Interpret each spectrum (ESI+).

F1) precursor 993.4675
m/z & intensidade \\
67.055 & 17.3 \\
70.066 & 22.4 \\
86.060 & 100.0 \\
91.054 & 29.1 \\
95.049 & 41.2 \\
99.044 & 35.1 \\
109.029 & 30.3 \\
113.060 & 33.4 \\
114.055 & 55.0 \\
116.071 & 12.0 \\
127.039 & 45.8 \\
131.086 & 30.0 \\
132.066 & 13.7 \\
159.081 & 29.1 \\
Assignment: Fragments with one fitting formula: 131.086 C10H11+, 116.071 C5H10NO2+, 114.055 C5H8NO2+, 91.054 C7H7+, 86.060 C4H8NO+, 70.066 C4H8N+, 67.055 C5H7+. Possible markers: 91.054 (benzyl or tropylium), 70.066 (proline immonium). tR 250 s.

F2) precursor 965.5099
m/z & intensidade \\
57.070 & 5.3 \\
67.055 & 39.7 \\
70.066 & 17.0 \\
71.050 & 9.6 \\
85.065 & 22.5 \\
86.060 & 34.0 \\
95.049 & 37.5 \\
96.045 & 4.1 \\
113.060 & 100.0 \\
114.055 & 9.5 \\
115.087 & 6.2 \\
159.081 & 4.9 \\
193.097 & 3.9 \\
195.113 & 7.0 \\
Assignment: Fragments with one fitting formula: 115.087 C5H11N2O+, 114.055 C5H8NO2+, 86.060 C4H8NO+, 70.066 C4H8N+, 67.055 C5H7+, 57.070 C4H9+. Possible markers: 70.066 (proline immonium). tR 251 s.

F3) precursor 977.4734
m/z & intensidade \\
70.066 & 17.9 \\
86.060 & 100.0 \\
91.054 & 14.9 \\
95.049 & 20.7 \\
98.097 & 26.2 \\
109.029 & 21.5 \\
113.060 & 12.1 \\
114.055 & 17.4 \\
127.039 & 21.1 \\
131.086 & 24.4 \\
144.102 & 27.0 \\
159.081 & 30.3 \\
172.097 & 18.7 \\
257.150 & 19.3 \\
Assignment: Fragments with one fitting formula: 131.086 C10H11+, 114.055 C5H8NO2+, 98.097 C6H12N+, 91.054 C7H7+, 86.060 C4H8NO+, 70.066 C4H8N+. Possible markers: 70.066 (proline immonium). tR 253 s.

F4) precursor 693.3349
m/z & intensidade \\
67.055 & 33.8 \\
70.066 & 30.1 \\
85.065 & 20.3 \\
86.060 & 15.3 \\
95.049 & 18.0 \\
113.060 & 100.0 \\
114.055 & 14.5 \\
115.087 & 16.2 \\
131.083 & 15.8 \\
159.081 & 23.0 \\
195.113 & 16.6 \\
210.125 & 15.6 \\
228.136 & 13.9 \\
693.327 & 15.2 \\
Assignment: Fragments with one fitting formula: 115.087 C5H11N2O+, 114.055 C5H8NO2+, 86.060 C4H8NO+, 70.066 C4H8N+, 67.055 C5H7+. Possible markers: 70.066 (proline immonium). tR 254 s.

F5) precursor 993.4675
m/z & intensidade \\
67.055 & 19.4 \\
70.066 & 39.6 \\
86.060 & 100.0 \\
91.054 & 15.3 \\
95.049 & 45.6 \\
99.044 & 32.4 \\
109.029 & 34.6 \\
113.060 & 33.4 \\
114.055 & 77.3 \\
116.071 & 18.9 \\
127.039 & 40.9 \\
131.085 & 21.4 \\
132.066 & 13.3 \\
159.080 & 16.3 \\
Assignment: Fragments with one fitting formula: 116.071 C5H10NO2+, 114.055 C5H8NO2+, 91.054 C7H7+, 86.060 C4H8NO+, 70.066 C4H8N+, 67.055 C5H7+. Possible markers: 91.054 (benzyl or tropylium), 70.066 (proline immonium). tR 254 s.

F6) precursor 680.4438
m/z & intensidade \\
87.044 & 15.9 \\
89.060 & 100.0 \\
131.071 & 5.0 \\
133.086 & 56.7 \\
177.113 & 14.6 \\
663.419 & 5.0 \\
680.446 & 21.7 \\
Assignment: Likely formula C30H62O15 ([M+NH4]+, ion C30H66NO15+). tR 255 s.
Ranked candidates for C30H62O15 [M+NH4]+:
  CCOCCOCCOCCOCCOCCOCCOCCOCCOCCOCCOCCOCCOCCOCCO 0.43
  OCCOCCOCCOCCOCCOCCOCCCCOCCOCCOCCOCCOCCOCCOCCO 0.17
  something else 0.40
Peak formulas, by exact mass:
  680.446 = precursor
  663.419 = C30H63O15+ (NH3 lost)
  177.113 = C8H17O4+
  133.086 = C6H13O3+
  131.071 = C6H11O3+
  89.060 = C4H9O2+
  87.044 = C4H7O2+

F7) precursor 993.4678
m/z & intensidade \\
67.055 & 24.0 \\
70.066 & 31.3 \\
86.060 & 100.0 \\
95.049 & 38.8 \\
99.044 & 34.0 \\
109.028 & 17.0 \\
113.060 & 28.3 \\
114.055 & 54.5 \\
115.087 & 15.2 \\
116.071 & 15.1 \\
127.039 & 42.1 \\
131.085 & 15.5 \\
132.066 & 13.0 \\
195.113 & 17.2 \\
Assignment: Fragments with one fitting formula: 116.071 C5H10NO2+, 115.087 C5H11N2O+, 114.055 C5H8NO2+, 86.060 C4H8NO+, 70.066 C4H8N+, 67.055 C5H7+. Possible markers: 70.066 (proline immonium). tR 258 s.

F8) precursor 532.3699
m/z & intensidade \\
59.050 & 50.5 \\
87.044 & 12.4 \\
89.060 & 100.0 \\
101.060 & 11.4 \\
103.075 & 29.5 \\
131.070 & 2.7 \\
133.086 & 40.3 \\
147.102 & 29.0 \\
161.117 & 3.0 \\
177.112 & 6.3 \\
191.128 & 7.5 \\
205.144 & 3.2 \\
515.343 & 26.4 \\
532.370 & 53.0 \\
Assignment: Likely formula C24H50O11 ([M+NH4]+, ion C24H54NO11+). Likely class: Organooxygen compounds. tR 259 s.
Ranked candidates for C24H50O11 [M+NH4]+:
  COCCOCCOCCOCCOCCOCCOCCOCCOCCOCCOC(C)C 0.17
  something else 0.83
Peak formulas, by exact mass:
  532.370 = precursor
  515.343 = C24H51O11+ (NH3 lost)
  191.128 = C9H19O4+
  177.112 = C8H17O4+
  147.102 = C7H15O3+
  133.086 = C6H13O3+
  103.075 = C5H11O2+
  101.060 = C5H9O2+
  89.060 = C4H9O2+
  87.044 = C4H7O2+
  59.050 = C3H7O+

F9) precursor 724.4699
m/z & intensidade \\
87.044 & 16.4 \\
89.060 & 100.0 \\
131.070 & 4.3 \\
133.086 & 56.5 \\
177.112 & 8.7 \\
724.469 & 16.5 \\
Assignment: Tentative composition C32H70NO16+. tR 261 s.
Ranked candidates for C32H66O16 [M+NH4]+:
  OCCOCCOCCOCCOCCOCCOCCOCCCCOCCOCCOCCOCCOCCOCCOCCO (in silico) 0.11
  CCOCCOCCOCCOCCOCCOCCOCCOCCOCCOCCOCCOCCOCCOCCOCCO 0.04
  something else 0.85
Peak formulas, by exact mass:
  724.469 = precursor
  177.112 = C8H17O4+
  133.086 = C6H13O3+
  131.070 = C6H11O3+
  89.060 = C4H9O2+
  87.044 = C4H7O2+

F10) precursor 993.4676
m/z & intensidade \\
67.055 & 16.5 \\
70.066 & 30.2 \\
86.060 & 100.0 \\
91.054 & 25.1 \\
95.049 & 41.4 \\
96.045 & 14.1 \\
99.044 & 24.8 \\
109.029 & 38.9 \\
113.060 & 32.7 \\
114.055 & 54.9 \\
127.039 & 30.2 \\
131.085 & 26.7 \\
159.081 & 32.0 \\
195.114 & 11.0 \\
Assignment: Fragments with one fitting formula: 114.055 C5H8NO2+, 91.054 C7H7+, 86.060 C4H8NO+, 70.066 C4H8N+, 67.055 C5H7+. Possible markers: 91.054 (benzyl or tropylium), 70.066 (proline immonium). tR 263 s.

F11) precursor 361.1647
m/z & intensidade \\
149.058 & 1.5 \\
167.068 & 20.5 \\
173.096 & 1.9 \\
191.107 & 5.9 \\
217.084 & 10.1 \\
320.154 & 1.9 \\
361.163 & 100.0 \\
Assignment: Tentative composition C18H26NaO6+. tR 265 s.
Peak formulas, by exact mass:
  361.163 = precursor
  191.107 = C12H15O2+
  173.096 = C12H13O+
  167.068 = C7H12NaO3+
  149.058 = C7H10NaO2+

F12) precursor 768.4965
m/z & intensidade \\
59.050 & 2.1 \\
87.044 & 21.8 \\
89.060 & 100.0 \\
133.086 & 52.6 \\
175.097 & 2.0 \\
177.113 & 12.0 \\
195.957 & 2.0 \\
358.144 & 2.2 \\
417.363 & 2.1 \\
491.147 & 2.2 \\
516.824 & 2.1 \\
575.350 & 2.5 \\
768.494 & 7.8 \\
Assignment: Likely formula C34H70O17 ([M+NH4]+, ion C34H74NO17+). Likely class: Organooxygen compounds. tR 267 s.
Ranked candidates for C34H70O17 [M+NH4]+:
  CCOCCOCCOCCOCCOCCOCCOCCOCCOCCOCCOCCOCCOCCOCCOCCOCCO (in silico) 0.14
  something else 0.86
Peak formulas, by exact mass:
  768.494 = precursor
  177.113 = C8H17O4+
  133.086 = C6H13O3+
  89.060 = C4H9O2+
  87.044 = C4H7O2+

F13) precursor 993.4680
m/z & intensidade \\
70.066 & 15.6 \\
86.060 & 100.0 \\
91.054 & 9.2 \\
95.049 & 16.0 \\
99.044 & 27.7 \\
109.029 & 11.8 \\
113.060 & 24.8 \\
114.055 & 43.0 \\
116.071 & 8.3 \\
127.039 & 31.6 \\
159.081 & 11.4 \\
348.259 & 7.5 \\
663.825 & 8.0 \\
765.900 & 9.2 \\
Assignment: Fragments with one fitting formula: 116.071 C5H10NO2+, 114.055 C5H8NO2+, 91.054 C7H7+, 86.060 C4H8NO+, 70.066 C4H8N+. Possible markers: 70.066 (proline immonium). tR 268 s.

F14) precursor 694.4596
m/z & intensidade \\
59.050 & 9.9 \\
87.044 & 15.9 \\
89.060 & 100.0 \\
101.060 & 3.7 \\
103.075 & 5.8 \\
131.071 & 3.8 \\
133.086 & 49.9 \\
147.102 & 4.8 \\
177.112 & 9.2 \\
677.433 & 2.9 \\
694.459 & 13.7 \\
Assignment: Likely formula C31H64O15 ([M+NH4]+, ion C31H68NO15+). tR 269 s.
Peak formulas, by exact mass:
  694.459 = precursor
  177.112 = C8H17O4+
  147.102 = C7H15O3+
  133.086 = C6H13O3+
  103.075 = C5H11O2+
  89.060 = C4H9O2+
  87.044 = C4H7O2+
  59.050 = C3H7O+

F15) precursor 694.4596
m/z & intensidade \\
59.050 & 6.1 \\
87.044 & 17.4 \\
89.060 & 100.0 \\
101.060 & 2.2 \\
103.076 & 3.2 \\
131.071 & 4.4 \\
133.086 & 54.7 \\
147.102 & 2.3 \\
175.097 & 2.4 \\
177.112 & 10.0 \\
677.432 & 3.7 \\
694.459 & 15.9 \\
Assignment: Likely formula C31H64O15 ([M+NH4]+, ion C31H68NO15+). tR 273 s.
Peak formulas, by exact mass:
  694.459 = precursor
  177.112 = C8H17O4+
  133.086 = C6H13O3+
  131.071 = C6H11O3+
  89.060 = C4H9O2+
  87.044 = C4H7O2+
  59.050 = C3H7O+

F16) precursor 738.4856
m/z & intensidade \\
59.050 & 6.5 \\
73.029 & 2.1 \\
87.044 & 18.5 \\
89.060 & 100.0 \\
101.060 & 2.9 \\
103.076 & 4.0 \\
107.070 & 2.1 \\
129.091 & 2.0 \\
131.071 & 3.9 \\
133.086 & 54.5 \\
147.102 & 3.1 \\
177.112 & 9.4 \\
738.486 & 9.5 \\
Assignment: Likely formula C33H68O16 ([M+NH4]+, ion C33H72NO16+). tR 277 s.
Ranked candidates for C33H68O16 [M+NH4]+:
  CCCOCCOCCOCCOCCOCCOCCOCCOCCOCCOCCOCCOCCOCCOCCOCCO 0.20
  something else 0.80
Peak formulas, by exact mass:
  738.486 = precursor
  177.112 = C8H17O4+
  133.086 = C6H13O3+
  89.060 = C4H9O2+
  87.044 = C4H7O2+
  59.050 = C3H7O+

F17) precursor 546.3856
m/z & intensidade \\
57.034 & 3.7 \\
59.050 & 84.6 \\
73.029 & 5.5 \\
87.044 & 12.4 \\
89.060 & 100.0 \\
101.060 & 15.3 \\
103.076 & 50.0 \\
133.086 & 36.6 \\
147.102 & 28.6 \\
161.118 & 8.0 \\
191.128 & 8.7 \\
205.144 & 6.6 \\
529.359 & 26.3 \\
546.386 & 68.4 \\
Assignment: Tentative composition C25H56NO11+. tR 281 s.
Ranked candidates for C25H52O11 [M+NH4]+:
  CCCCOCCOCCOCCOCCOCCOCCOCCOCCOCCOCCOC 0.24
  something else 0.76
Peak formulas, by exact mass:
  546.386 = precursor
  529.359 = C25H53O11+ (NH3 lost)
  205.144 = C10H21O4+
  191.128 = C9H19O4+
  161.118 = C8H17O3+
  147.102 = C7H15O3+
  133.086 = C6H13O3+
  103.076 = C5H11O2+
  101.060 = C5H9O2+
  89.060 = C4H9O2+
  87.044 = C4H7O2+
  73.029 = C3H5O2+
  59.050 = C3H7O+

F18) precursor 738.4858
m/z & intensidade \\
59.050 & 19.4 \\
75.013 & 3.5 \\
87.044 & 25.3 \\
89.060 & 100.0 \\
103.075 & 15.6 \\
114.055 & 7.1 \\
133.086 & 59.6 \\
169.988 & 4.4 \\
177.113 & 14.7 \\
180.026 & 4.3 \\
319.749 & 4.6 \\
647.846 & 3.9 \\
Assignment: Likely formula C33H68O16 ([M+NH4]+, ion C33H72NO16+). tR 282 s.
Ranked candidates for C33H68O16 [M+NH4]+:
  CCCOCCOCCOCCOCCOCCOCCOCCOCCOCCOCCOCCOCCOCCOCCOCCO 0.20
  something else 0.80
Peak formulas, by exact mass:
  177.113 = C8H17O4+
  133.086 = C6H13O3+
  103.075 = C5H11O2+
  89.060 = C4H9O2+
  87.044 = C4H7O2+
  59.050 = C3H7O+

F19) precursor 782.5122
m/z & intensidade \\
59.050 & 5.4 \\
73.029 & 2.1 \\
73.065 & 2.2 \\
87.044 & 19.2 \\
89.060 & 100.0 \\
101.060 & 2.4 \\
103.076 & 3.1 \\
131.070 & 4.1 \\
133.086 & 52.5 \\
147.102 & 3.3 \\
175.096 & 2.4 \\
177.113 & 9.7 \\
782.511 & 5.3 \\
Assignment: Tentative composition C35H76NO17+. tR 283 s.
Peak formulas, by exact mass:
  782.511 = precursor
  177.113 = C8H17O4+
  133.086 = C6H13O3+
  131.070 = C6H11O3+
  89.060 = C4H9O2+
  87.044 = C4H7O2+
  59.050 = C3H7O+

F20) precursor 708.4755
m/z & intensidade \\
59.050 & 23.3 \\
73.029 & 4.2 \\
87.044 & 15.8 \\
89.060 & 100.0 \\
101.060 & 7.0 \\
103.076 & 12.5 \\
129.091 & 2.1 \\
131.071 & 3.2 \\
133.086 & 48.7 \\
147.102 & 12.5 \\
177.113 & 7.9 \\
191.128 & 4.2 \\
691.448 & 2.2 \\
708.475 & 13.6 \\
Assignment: Likely formula C32H66O15 ([M+NH4]+, ion C32H70NO15+). tR 285 s.
Peak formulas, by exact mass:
  708.475 = precursor
  191.128 = C9H19O4+
  177.113 = C8H17O4+
  147.102 = C7H15O3+
  133.086 = C6H13O3+
  103.076 = C5H11O2+
  101.060 = C5H9O2+
  89.060 = C4H9O2+
  87.044 = C4H7O2+
  73.029 = C3H5O2+
  59.050 = C3H7O+

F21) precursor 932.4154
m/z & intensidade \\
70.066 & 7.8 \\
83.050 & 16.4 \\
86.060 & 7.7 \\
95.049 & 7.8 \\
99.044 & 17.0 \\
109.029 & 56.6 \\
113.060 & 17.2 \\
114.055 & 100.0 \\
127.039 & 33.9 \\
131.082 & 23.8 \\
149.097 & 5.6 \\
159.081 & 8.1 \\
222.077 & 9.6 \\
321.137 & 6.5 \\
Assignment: Fragments with one fitting formula: 114.055 C5H8NO2+, 86.060 C4H8NO+, 70.066 C4H8N+. tR 287 s.

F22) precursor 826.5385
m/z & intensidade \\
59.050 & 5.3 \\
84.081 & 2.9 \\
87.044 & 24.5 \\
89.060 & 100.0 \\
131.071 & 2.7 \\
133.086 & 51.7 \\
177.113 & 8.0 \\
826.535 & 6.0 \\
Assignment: Likely formula C37H76O18 ([M+NH4]+, ion C37H80NO18+). Likely class: Organooxygen compounds. tR 290 s.
Ranked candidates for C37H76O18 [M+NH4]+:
  CCCOCCOCCOCCOCCOCCOCCOCCOCCOCCOCCOCCOCCOCCOCCOCCOCCOCCO 0.30
  something else 0.70
Peak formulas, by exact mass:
  826.535 = precursor
  177.113 = C8H17O4+
  133.086 = C6H13O3+
  89.060 = C4H9O2+
  87.044 = C4H7O2+
  59.050 = C3H7O+

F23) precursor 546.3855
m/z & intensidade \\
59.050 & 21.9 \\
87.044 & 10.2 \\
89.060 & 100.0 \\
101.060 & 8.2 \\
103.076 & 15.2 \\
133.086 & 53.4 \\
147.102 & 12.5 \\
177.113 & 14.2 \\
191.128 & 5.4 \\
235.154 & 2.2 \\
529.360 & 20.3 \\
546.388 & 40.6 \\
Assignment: Tentative composition C25H56NO11+. tR 291 s.
Ranked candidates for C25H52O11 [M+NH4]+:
  CCCCOCCOCCOCCOCCOCCOCCOCCOCCOCCOCCOC 0.24
  something else 0.76
Peak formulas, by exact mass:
  546.388 = precursor
  529.360 = C25H53O11+ (NH3 lost)
  191.128 = C9H19O4+
  177.113 = C8H17O4+
  147.102 = C7H15O3+
  133.086 = C6H13O3+
  103.076 = C5H11O2+
  101.060 = C5H9O2+
  89.060 = C4H9O2+
  87.044 = C4H7O2+
  59.050 = C3H7O+

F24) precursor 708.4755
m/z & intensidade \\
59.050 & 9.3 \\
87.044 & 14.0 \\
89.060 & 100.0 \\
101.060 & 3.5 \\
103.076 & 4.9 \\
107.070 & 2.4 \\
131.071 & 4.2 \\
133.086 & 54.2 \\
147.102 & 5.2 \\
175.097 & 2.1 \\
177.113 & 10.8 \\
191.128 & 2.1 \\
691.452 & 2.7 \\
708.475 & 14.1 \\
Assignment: Likely formula C32H66O15 ([M+NH4]+, ion C32H70NO15+). tR 292 s.
Peak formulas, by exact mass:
  708.475 = precursor
  177.113 = C8H17O4+
  147.102 = C7H15O3+
  133.086 = C6H13O3+
  131.071 = C6H11O3+
  103.076 = C5H11O2+
  89.060 = C4H9O2+
  87.044 = C4H7O2+
  59.050 = C3H7O+

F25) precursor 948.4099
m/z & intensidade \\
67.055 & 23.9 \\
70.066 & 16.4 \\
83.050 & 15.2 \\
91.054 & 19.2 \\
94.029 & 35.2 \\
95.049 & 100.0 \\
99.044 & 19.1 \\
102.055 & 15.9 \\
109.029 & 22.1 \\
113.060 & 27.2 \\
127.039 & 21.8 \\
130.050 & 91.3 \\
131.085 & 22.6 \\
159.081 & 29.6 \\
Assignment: Fragments with one fitting formula: 102.055 C4H8NO2+, 91.054 C7H7+, 70.066 C4H8N+, 67.055 C5H7+. Possible markers: 91.054 (benzyl or tropylium), 70.066 (proline immonium). tR 293 s.

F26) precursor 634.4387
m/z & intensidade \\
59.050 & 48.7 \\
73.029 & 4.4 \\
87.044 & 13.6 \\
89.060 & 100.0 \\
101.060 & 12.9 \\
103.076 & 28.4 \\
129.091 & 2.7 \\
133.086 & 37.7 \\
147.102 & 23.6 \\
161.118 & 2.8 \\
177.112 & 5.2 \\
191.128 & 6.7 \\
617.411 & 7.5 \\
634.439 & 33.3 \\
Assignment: Likely formula C29H60O13 ([M+NH4]+, ion C29H64NO13+). tR 294 s.
Ranked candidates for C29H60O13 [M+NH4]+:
  CCCCOCCOCCOCCOCCOCCOCCOCCOCCOCCOCCOCCOCCOC 0.14
  something else 0.86
Peak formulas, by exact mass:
  634.439 = precursor
  617.411 = C29H61O13+ (NH3 lost)
  191.128 = C9H19O4+
  177.112 = C8H17O4+
  147.102 = C7H15O3+
  133.086 = C6H13O3+
  103.076 = C5H11O2+
  101.060 = C5H9O2+
  89.060 = C4H9O2+
  87.044 = C4H7O2+
  73.029 = C3H5O2+
  59.050 = C3H7O+

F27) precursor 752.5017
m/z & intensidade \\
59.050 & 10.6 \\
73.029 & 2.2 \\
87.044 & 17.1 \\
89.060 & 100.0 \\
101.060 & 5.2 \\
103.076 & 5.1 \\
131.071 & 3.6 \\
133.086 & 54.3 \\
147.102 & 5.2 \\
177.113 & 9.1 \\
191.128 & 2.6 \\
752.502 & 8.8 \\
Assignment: Likely formula C34H70O16 ([M+NH4]+, ion C34H74NO16+). tR 295 s.
Peak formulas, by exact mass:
  752.502 = precursor
  177.113 = C8H17O4+
  147.102 = C7H15O3+
  133.086 = C6H13O3+
  103.076 = C5H11O2+
  101.060 = C5H9O2+
  89.060 = C4H9O2+
  87.044 = C4H7O2+
  59.050 = C3H7O+

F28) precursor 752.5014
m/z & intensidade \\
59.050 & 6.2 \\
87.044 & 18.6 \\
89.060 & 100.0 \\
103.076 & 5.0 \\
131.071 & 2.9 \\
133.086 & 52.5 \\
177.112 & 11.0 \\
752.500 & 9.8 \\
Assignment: Likely formula C34H70O16 ([M+NH4]+, ion C34H74NO16+). tR 299 s.
Peak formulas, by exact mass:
  752.500 = precursor
  177.112 = C8H17O4+
  133.086 = C6H13O3+
  103.076 = C5H11O2+
  89.060 = C4H9O2+
  87.044 = C4H7O2+
  59.050 = C3H7O+

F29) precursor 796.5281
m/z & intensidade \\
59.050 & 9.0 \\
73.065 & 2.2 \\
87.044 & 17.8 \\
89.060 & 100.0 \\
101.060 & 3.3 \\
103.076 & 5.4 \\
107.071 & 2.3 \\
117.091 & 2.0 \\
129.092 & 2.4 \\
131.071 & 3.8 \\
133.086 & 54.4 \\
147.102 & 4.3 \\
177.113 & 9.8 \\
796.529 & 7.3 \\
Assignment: Likely formula C36H74O17 ([M+NH4]+, ion C36H78NO17+). Likely class: Organooxygen compounds. tR 301 s.
Peak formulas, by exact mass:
  796.529 = precursor
  177.113 = C8H17O4+
  147.102 = C7H15O3+
  133.086 = C6H13O3+
  103.076 = C5H11O2+
  89.060 = C4H9O2+
  87.044 = C4H7O2+
  59.050 = C3H7O+

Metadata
The study covers: Phaeomoniella chlamydospora, Phaeoacremonium aleophilum, Eutypa lata
Acquired on: Q Exactive
Material: fungal culture extract
Study: Fungal Siderophores
Keywords: Wine, Fungus, Siderophore
MassIVE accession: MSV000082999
